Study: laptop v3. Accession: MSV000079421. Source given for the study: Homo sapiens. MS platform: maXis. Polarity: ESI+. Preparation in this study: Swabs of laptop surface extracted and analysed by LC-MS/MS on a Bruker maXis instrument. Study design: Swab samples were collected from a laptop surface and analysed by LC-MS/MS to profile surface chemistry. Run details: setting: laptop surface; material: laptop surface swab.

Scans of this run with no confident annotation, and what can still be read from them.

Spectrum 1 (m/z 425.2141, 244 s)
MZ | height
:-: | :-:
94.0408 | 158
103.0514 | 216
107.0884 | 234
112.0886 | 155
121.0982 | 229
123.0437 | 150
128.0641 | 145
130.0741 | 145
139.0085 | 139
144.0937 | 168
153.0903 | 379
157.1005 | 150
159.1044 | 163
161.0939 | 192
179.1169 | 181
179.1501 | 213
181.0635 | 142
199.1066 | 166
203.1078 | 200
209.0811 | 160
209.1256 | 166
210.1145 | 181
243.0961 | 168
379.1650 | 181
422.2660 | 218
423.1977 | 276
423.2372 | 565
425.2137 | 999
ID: Low-mass fragments fit 157.1005 C12H13+.

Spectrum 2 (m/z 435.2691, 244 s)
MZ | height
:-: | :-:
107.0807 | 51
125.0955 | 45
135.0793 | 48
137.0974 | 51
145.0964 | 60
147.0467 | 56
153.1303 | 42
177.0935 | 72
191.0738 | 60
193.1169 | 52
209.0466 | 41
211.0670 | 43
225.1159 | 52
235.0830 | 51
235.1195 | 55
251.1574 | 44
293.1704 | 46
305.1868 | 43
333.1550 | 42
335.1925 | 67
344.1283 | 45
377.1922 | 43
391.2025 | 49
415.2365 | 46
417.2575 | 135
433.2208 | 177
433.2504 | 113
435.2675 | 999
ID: Precursor loses H2O to 417.2575. Low-mass fragments fit 145.0964 C6H13N2O2+, 107.0807 C3H11N2O2+.

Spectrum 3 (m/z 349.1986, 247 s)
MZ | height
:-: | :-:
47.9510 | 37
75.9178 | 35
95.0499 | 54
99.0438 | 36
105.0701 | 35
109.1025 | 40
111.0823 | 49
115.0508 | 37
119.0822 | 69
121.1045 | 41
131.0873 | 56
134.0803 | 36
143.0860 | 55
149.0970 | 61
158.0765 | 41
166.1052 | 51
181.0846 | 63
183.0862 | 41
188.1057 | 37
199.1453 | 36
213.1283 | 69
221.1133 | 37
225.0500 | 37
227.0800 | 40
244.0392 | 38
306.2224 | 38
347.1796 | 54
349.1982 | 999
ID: Tentative composition C20H29O5+. This scan alone may not settle the call.

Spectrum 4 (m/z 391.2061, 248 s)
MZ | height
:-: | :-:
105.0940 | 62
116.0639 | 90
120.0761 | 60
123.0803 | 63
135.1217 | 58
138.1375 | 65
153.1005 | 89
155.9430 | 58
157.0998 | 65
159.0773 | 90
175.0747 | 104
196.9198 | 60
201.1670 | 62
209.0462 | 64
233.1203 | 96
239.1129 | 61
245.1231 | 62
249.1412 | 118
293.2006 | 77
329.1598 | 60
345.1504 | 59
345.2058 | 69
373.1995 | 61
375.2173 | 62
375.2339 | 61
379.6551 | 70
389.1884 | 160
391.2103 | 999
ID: Tentative composition C20H32NaO6+. This scan alone may not settle the call.

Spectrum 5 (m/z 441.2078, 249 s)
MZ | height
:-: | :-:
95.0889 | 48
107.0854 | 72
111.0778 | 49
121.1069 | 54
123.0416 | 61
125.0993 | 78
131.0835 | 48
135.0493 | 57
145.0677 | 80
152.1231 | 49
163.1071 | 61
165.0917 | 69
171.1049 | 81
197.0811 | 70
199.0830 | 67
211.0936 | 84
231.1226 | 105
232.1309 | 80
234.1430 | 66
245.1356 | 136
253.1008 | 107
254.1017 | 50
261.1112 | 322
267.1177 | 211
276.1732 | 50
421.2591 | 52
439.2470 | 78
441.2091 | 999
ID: Low-mass fragments fit 163.1071 C6H15N2O3+, 107.0854 C8H11+.

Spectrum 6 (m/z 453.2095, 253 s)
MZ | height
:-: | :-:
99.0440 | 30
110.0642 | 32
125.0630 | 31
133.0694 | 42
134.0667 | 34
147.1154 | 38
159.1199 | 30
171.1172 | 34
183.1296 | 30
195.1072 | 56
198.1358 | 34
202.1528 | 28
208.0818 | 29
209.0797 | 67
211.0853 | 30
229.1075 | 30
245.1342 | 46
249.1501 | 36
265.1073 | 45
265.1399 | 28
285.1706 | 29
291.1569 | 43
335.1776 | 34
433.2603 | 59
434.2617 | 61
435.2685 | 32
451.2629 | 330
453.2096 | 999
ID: Precursor loses C6H10O5 to 291.1569. Low-mass fragments fit 171.1172 C13H15+.

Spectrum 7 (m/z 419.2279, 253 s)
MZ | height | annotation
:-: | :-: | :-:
91.0536 | 45 | C7H7+
97.1017 | 55 | C7H13+
107.0862 | 64 | C8H11+
111.0813 | 102 | C7H11O+
121.0663 | 76 | 
125.0955 | 166 | C8H13O+
139.0771 | 56 | 
149.0949 | 55 | 
153.0894 | 78 | 
157.0840 | 292 | 
158.0915 | 55 | 
171.1018 | 453 | C9H15O3+
213.1124 | 999 | C11H17O4+
214.1120 | 96 | 
227.1269 | 709 | C12H19O4+
228.1284 | 102 | 
231.1216 | 167 | C11H19O5+
232.1277 | 93 | 
245.1402 | 269 | 
246.1430 | 55 | 
247.1469 | 43 | 
249.1593 | 48 | 
363.2204 | 44 | 
383.2034 | 101 | 
384.2078 | 80 | 
401.2135 | 97 | 
404.2456 | 50 | 
417.2197 | 46 | 
ID: Tentative composition C20H35O9+.

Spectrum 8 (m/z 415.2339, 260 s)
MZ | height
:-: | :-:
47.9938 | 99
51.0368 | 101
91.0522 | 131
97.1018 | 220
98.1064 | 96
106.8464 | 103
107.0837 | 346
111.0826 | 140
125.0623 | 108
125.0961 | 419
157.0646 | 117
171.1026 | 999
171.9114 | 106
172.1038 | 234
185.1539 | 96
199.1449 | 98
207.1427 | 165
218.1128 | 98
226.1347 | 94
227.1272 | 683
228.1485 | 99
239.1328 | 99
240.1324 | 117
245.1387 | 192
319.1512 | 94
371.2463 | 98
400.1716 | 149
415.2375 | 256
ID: Tentative composition C21H35O8+. Another ion of the same compound would help confirm this.

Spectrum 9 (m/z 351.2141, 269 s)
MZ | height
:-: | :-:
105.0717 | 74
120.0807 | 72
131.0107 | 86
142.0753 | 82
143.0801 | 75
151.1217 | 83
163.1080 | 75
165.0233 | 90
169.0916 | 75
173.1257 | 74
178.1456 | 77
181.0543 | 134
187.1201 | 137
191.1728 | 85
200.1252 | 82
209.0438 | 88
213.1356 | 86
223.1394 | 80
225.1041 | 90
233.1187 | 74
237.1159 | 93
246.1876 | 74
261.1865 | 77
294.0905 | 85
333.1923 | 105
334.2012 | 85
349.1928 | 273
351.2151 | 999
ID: Low-mass fragments fit 120.0807 C8H10N+.

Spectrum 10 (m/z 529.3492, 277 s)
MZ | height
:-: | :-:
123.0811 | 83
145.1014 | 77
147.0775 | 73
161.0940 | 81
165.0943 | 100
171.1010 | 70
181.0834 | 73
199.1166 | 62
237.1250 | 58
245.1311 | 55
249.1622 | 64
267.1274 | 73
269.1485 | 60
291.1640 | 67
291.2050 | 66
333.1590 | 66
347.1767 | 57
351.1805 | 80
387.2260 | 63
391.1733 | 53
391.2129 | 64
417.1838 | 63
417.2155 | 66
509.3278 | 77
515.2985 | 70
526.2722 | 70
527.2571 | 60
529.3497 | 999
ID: Tentative composition C30H50NaO6+. This scan alone may not settle the call.

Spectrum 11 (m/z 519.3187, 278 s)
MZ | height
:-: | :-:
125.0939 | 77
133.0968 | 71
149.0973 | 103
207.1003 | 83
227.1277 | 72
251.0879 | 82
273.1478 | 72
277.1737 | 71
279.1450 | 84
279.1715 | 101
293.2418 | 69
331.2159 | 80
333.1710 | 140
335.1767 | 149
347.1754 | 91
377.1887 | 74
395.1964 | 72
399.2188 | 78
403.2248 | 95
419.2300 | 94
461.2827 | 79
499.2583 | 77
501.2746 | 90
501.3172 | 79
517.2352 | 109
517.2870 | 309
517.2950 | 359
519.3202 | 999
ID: Low-mass fragments fit 133.0968 C5H13N2O2+.

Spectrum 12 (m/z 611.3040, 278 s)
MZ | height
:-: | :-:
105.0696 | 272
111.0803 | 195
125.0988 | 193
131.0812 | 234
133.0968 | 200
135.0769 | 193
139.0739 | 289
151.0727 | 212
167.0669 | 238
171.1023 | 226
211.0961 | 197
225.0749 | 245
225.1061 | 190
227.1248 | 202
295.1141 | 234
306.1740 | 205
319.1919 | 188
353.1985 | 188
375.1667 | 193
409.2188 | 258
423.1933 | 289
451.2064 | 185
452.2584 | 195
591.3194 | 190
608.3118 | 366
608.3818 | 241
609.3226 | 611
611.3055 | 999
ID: Low-mass fragments fit 171.1023 C9H15O3+, 133.0968 C5H13N2O2+, 131.0812 C5H11N2O2+, 105.0696 C8H9+.

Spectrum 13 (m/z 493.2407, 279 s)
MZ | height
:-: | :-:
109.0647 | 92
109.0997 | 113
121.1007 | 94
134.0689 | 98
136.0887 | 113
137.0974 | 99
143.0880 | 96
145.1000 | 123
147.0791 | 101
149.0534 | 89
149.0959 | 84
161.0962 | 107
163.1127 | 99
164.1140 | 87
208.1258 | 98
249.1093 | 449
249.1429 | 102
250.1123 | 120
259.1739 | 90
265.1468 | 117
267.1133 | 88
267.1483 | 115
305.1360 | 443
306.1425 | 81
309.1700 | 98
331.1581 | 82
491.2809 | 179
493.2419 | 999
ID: Low-mass fragments fit 163.1127 C11H15O+, 121.1007 C9H13+.

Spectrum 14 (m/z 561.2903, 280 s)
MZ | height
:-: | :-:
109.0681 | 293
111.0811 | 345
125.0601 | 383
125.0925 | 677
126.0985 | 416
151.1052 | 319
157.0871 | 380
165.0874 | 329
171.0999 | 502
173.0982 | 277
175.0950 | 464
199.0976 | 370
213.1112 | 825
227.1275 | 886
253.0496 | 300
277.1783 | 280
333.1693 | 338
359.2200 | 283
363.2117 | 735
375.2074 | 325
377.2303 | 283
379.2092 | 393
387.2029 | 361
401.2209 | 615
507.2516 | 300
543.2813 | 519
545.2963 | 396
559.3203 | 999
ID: Tentative composition C27H45O12+.

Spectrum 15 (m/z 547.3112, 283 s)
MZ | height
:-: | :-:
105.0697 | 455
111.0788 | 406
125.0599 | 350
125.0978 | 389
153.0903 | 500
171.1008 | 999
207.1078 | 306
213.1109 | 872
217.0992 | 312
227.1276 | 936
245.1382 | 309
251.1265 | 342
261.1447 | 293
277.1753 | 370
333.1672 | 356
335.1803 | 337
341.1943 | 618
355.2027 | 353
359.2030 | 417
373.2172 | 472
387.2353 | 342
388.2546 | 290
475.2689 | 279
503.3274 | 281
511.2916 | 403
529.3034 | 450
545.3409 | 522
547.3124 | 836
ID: Precursor loses 2 H2O to 511.2916. Low-mass fragments fit 105.0697 C8H9+.

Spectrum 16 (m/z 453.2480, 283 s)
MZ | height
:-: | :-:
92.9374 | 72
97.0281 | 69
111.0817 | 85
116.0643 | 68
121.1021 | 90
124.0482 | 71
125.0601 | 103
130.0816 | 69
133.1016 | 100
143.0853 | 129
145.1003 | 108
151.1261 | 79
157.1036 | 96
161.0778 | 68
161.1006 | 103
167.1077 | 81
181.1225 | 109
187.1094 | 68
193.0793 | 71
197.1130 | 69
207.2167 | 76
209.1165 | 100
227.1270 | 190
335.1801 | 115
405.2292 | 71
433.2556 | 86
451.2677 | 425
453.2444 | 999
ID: Low-mass fragments fit 145.1003 C11H13+, 143.0853 C11H11+, 133.1016 C10H13+, 125.0601 C7H9O2+, 121.1021 C9H13+.

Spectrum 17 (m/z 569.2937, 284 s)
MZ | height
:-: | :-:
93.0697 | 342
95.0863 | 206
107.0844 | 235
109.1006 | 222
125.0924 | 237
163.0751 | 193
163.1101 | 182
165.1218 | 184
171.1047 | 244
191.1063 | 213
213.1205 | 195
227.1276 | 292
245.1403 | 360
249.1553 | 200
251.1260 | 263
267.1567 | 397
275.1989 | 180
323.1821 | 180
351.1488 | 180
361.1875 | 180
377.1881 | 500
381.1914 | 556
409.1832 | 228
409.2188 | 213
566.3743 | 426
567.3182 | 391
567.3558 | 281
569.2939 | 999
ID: Low-mass fragments fit 109.1006 C8H13+, 95.0863 C7H11+, 93.0697 C7H9+.

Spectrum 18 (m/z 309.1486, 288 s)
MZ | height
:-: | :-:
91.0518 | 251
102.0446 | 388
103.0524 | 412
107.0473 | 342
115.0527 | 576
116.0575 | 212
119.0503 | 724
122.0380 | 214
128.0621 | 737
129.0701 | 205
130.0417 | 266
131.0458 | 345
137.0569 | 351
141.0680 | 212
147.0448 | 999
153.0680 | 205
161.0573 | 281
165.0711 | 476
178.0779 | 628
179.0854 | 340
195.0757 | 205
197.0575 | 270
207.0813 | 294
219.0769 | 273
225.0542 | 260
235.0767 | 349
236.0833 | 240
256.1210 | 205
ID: Tentative composition C20H21O3+. This scan alone may not settle the call. Some main peaks are unassigned, so the spectrum may be mixed.

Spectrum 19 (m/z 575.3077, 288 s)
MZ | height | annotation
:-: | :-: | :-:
97.1011 | 113 | C7H13+
107.0844 | 113 | 
125.0963 | 337 | C8H13O+
135.0775 | 96 | 
139.0776 | 166 | 
147.1153 | 105 | 
153.0894 | 143 | 
157.0863 | 254 | C8H13O3+
171.0998 | 458 | 
191.1024 | 86 | 
199.0942 | 96 | 
213.1127 | 621 | C11H17O4+
227.1283 | 999 | C12H19O4+
228.1307 | 149 | 
231.1231 | 96 | C11H19O5+
245.1389 | 103 | C12H21O5+
351.1781 | 122 | C19H27O6+
365.1956 | 89 | C20H29O6+
369.1858 | 190 | 
383.2040 | 399 | C20H31O7+
384.2083 | 86 | 
387.1993 | 269 | C19H31O8+
388.2028 | 139 | 
401.2137 | 297 | 
461.2507 | 96 | C26H37O7+
462.2520 | 90 | 
539.2847 | 172 | C28H43O10+ loss of 2 H2O
557.2923 | 230 | C28H45O11+ loss of H2O
ID: Tentative composition C28H47O12+.
